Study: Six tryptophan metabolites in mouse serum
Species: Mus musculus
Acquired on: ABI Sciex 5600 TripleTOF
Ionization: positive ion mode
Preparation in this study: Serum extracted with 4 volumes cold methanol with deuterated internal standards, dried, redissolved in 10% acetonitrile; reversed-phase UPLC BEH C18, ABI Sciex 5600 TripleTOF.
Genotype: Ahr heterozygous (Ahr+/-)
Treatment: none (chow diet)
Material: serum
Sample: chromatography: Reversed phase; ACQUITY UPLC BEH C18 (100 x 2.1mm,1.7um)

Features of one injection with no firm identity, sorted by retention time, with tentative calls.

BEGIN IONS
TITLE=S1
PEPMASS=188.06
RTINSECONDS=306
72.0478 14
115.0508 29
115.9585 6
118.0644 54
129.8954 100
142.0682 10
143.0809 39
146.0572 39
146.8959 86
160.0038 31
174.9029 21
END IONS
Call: Reads as inorganic or metal-containing ion. This scan alone may not settle the call.

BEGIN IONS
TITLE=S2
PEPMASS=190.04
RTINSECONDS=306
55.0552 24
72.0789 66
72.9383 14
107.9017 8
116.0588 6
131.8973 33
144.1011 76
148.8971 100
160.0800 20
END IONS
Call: Reads as inorganic or metal-containing ion. This scan alone may not settle the call.

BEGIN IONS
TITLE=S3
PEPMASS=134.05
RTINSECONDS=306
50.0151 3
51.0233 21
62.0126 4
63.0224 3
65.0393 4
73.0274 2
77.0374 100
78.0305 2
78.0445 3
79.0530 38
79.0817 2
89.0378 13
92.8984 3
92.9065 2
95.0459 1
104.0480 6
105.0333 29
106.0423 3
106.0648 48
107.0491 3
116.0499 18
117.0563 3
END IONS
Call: Reads as inorganic or metal-containing ion. This scan alone may not settle the call.

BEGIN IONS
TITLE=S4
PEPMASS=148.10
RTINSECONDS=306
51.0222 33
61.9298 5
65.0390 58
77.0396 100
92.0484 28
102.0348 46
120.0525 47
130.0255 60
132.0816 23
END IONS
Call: Reads as inorganic or metal-containing ion. This scan alone may not settle the call.

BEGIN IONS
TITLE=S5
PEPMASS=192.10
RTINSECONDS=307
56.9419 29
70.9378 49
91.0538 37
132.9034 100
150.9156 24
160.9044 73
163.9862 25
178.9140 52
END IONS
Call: Reads as inorganic or metal-containing ion. This scan alone may not settle the call.

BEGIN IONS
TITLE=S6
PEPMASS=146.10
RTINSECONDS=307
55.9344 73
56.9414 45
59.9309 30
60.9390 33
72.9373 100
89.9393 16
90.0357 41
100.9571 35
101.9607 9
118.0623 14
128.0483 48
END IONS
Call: Reads as inorganic or metal-containing ion. This scan alone may not settle the call.

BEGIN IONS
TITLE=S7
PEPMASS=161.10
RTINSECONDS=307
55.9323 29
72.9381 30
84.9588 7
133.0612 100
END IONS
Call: Reads as inorganic or metal-containing ion. This scan alone may not settle the call.

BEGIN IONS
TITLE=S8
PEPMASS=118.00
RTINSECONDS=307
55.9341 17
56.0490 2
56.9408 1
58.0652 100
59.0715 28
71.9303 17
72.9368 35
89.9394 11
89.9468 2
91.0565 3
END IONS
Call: Reads as inorganic or metal-containing ion.

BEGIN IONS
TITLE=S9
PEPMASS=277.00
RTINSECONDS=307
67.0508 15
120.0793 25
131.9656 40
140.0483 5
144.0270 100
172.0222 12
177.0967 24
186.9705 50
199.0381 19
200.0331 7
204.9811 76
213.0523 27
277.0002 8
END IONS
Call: Reads as inorganic or metal-containing ion. This scan alone may not settle the call.

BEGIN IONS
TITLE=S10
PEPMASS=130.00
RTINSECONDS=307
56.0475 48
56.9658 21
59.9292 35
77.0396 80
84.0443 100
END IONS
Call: Reads as inorganic or metal-containing ion. This scan alone may not settle the call.

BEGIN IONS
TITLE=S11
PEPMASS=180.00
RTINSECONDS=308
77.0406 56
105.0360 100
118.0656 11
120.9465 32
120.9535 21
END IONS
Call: Reads as inorganic or metal-containing ion. This scan alone may not settle the call.

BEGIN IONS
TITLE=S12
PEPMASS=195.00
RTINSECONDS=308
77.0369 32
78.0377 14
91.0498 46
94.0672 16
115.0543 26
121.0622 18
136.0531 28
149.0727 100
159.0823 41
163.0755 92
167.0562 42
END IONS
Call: Not annotated.

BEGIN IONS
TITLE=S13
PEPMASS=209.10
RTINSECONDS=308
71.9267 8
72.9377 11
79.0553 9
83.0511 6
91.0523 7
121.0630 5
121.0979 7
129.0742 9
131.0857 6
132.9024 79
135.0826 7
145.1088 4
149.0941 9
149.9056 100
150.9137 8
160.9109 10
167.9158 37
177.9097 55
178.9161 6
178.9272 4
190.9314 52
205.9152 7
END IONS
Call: Reads as inorganic or metal-containing ion.

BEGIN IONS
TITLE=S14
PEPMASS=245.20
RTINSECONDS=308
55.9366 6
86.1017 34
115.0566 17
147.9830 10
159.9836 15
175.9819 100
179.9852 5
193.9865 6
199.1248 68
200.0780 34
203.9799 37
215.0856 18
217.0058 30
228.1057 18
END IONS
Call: Reads as inorganic or metal-containing ion. This scan alone may not settle the call.

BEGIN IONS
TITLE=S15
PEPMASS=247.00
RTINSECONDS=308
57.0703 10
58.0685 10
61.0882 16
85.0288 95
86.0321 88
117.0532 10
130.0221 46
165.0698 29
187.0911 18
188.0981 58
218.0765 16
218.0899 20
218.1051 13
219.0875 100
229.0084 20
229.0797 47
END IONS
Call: Reads as inorganic or metal-containing ion. This scan alone may not settle the call.
